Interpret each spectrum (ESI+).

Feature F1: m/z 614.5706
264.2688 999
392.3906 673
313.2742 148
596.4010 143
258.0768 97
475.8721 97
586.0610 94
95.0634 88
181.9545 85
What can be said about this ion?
Best ion formula, uncertain: C37H76NO5+. A better scan would help confirm this. Eluted at 24.6 min.
Peak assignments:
- 264.2688 C18H34N+
- 313.2742 C19H37O3+

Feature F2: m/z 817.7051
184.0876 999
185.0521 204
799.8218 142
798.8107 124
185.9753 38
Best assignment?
Tentatively the lipid SM 42:1;O2 (C47H95N2O6P, [M+H]+). The selected precursor is its M+2 isotope peak. Eluted at 24.6 min.

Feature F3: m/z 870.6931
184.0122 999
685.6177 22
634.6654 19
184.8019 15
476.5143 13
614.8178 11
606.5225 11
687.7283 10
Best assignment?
Best ion formula, uncertain: C50H97NO8P+. Eluted at 24.5 min.

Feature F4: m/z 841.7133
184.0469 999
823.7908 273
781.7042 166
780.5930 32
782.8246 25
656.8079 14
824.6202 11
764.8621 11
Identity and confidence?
Best ion formula, uncertain: C49H98N2O6P+. A better scan would help confirm this. Eluted at 24.6 min.

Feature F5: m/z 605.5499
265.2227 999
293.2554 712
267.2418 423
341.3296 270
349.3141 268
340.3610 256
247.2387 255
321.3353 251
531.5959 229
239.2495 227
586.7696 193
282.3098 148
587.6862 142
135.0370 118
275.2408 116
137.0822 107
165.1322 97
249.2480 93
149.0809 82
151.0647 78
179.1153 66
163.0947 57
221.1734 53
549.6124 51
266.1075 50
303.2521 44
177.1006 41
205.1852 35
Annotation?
Ion formula C39H73O4+; adduct and structure open. A better scan would help confirm this. Eluted at 24.5 min.

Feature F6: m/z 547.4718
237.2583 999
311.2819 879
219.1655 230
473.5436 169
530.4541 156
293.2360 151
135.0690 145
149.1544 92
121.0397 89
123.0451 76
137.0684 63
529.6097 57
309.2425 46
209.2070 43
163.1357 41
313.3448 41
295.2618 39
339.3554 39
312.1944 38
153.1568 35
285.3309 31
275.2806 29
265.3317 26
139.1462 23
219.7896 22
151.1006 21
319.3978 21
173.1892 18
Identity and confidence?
Best ion formula, uncertain: C35H63O4+. Some main peaks are unassigned, so the spectrum may be mixed. Eluted at 24.4 min.

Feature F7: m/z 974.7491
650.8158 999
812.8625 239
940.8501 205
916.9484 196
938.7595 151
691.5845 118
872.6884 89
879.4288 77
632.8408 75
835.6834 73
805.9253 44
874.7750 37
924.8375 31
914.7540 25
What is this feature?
Best ion formula, uncertain: C54H104NO13+. A better scan would help confirm this. Some main peaks are unassigned, so the spectrum may be mixed. Eluted at 24.4 min.

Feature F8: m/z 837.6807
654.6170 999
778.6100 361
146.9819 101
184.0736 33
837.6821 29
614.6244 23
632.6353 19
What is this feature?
Probably SM 42:1;O2, C47H95N2O6P, as [M+Na]+. Eluted at 24.7 min.
Peak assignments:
- 146.9819 C2H5NaO4P+
- 778.6100 C44H86NNaO6P+
- 837.6821 C47H95N2NaO6P+ precursor

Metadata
Organism: Homo sapiens
Mass spectrometer: LTQ Orbitrap Velos
Sample: time: 72 h; strain: Huh7 cell line; treatment: vehicle (DMSO); material: cultured cells (lipid extract); method: positive ion mode lipidomics, LC-MS/MS
Study: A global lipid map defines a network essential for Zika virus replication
